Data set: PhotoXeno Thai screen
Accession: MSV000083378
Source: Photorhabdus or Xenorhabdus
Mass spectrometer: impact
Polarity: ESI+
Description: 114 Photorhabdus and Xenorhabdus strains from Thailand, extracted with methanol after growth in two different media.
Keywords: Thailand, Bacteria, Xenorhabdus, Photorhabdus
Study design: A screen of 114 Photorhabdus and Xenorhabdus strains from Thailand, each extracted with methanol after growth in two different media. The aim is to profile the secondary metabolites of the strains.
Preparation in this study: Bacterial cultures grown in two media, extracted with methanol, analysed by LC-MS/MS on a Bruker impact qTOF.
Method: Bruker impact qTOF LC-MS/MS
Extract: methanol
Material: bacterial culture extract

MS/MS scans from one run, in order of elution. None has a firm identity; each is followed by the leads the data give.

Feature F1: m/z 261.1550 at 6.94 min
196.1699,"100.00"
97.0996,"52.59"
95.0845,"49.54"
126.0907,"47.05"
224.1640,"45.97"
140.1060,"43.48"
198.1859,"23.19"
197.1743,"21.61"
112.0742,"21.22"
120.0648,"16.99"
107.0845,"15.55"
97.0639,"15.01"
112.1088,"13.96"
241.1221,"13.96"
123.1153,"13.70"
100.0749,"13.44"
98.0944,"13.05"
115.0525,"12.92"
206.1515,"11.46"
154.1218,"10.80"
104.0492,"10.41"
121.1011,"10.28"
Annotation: Low-mass fragments fit 121.1011 C9H13+, 98.0944 C6H12N+, 97.0996 C7H13+.

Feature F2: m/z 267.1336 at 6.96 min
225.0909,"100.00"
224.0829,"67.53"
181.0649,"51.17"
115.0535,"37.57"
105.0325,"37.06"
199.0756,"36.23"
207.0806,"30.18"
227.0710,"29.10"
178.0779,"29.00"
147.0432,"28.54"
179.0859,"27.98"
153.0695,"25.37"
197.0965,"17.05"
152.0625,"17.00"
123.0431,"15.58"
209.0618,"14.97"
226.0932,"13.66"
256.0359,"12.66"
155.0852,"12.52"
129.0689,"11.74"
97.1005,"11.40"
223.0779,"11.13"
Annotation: Likely calcium adduct ion: CaC9H25NO5+. Estimated probability 0.60.

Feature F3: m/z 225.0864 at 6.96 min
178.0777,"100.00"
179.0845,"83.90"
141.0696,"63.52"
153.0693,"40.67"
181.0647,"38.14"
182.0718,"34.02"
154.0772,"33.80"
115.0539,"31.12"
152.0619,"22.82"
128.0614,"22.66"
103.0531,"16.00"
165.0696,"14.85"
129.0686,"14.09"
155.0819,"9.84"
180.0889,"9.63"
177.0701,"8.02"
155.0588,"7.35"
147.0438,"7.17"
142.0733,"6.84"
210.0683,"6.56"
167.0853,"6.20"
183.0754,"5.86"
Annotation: C15H13O2+; most likely C15H12O2 as [M+H]+. No structure assigned. Estimated probability 0.73.
Peak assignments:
103.0531: C8H7+
115.0539: C9H7+
129.0686: C10H9+ (C5H4O2 lost)
141.0696: C11H9+ (C4H4O2 lost)
147.0438: C9H7O2+ (C6H6 lost)
153.0693: C12H9+ (C3H4O2 lost)
165.0696: C13H9+ (C2H4O2 lost)
167.0853: C13H11+ (C2H2O2 lost)
177.0701: C14H9+ (CH4O2 lost)
179.0845: C14H11+ (CH2O2 lost)
181.0647: C13H9O+ (C2H4O lost)
